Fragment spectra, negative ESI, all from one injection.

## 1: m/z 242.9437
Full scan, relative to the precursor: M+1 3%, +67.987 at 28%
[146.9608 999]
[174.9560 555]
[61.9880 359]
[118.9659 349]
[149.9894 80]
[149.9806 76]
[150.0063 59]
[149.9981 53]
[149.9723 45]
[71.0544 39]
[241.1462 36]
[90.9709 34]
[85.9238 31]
Likely inorganic or metal-containing ion. A better scan would help confirm this. Retention 4.1 min. Energy setting: 35.

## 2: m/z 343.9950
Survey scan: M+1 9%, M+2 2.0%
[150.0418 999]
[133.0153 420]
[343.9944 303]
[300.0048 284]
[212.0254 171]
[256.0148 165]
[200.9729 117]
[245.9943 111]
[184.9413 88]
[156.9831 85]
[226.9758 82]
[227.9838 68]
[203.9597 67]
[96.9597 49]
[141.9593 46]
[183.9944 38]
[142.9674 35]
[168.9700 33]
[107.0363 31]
Likely inorganic or metal-containing ion. A better scan would help confirm this. Retention 4.1 min. Energy setting: 35.

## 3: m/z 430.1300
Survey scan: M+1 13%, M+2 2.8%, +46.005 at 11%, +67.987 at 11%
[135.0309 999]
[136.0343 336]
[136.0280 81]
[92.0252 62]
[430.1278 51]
C16H21N4O10-; most likely C16H22N4O10 as [M-H]-. No structure assigned. Likely class: Purine nucleosides. What was isolated is the M+1 isotope of that ion. Retention 4.1 min. Energy setting: 35.

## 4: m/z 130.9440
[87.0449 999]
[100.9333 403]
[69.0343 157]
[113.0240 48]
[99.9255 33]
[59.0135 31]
Likely inorganic or metal-containing ion. A better scan would help confirm this. The spectrum may be mixed. Retention 4.1 min. Energy setting: 35.

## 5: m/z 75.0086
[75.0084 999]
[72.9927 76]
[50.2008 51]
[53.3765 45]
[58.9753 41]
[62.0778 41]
Ion formula probably C2H3O3-. Retention 4.2 min. Energy setting: 35.

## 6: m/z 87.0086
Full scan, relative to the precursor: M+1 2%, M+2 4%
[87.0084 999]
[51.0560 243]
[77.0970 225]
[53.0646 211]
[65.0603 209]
Ion formula probably C3H3O3-. Possibly formed in the source. Retention 4.2 min. Energy setting: 35.

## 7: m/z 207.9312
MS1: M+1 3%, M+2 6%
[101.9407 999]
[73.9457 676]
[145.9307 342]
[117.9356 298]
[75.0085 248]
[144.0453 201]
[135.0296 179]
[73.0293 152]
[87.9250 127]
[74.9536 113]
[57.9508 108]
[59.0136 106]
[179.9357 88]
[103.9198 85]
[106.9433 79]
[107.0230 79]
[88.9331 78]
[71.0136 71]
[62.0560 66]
Likely inorganic or metal-containing ion. Retention 4.2 min. Energy setting: 35.

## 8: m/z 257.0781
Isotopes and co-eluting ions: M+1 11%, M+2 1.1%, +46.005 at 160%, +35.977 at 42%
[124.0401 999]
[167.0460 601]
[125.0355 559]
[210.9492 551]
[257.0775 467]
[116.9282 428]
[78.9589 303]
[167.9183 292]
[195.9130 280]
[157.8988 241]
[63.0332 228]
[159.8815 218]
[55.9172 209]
[M-H]- of C10H14N2O6; a weak lead is 5-Methyluridine, Cc1cn(C2OC(CO)C(O)C2O)c(=O)[nH]c1=O or something close to it. Retention 4.2 min. Energy setting: 35.

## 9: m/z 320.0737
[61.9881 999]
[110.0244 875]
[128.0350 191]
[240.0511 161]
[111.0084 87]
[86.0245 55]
Tentative formulas, best first: C10H14N3O9-, score 0.95. Assuming C10H14N3O9-: assigned ions: 128.0350 C5H6NO3-, 111.0084 C5H3O3-, 110.0244 C5H4NO2-, 86.0245 C3H4NO2-. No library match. The spectrum may be mixed. Retention 4.2 min. Energy setting: 35.

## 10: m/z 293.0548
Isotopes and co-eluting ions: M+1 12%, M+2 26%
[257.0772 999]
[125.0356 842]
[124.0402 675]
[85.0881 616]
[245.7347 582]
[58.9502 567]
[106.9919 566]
Tentatively 5-Methyluridine, Cc1cn(C2OC(CO)C(O)C2O)c(=O)[nH]c1=O (C10H14N2O6, [M+Cl]-). Retention 4.2 min. Energy setting: 35.
Possible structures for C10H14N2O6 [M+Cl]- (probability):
  5-Methyluridine, Cc1cn(C2OC(CO)C(O)C2O)c(=O)[nH]c1=O: 0.61
  something else: 0.39
Annotated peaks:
  124.0402 = C6H6NO2- loss of C4H8ClNO4
  125.0356 = C5H5N2O2- loss of C5H9ClO4
  257.0772 = C10H13N2O6- loss of HCl

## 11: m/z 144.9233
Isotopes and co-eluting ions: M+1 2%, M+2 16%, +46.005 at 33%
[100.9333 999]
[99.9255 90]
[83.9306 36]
Likely inorganic or metal-containing ion. Retention 4.2 min. Energy setting: 35.

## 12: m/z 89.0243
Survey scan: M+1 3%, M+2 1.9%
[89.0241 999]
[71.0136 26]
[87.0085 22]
Tentatively Lactic acid, CC(O)C(=O)O (C3H6O3, [M-H]-). A better scan would help confirm this. Retention 4.2 min. Energy setting: 35.
Possible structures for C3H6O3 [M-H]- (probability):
  Lactic acid, CC(O)C(=O)O: 0.67
  Dihydroxyacetone, O=C(CO)CO: 0.07
  something else: 0.26
Annotated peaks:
  71.0136 = C3H3O2- loss of H2O
  89.0241 = C3H5O3- (precursor)

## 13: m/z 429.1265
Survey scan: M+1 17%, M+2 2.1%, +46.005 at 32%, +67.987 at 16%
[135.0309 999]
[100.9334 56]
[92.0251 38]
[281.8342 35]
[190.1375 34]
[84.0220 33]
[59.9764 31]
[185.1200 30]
Ion formula probably C16H21N4O10-. Retention 4.2 min. Energy setting: 35.
Annotated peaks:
  135.0309 = C5H3N4O-

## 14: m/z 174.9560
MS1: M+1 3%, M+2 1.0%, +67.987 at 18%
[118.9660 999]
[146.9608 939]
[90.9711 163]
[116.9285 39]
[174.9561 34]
Probably not a sample metabolite as such: calcium adduct ion, CaC3H3O6-. Retention 4.2 min. Energy setting: 35.

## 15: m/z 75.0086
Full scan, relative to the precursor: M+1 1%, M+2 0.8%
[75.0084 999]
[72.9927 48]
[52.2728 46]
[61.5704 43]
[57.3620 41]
Composition C2H3O3-; not identified further. A better scan would help confirm this. Retention 4.3 min. Energy setting: 35.

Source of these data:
Organism: Homo sapiens
Acquired on: Thermo Fusion Tribrid Orbitrap
Treatment: after FMT-AID
Material: colon biopsy
Clinical group: ulcerative colitis
Sample: factor: Post-FMT; sample source: Biopsy; chromatography: Reversed phase; ACQUITY UPLC CSH C18 (100 x 1 mm, 1.7 um)
Data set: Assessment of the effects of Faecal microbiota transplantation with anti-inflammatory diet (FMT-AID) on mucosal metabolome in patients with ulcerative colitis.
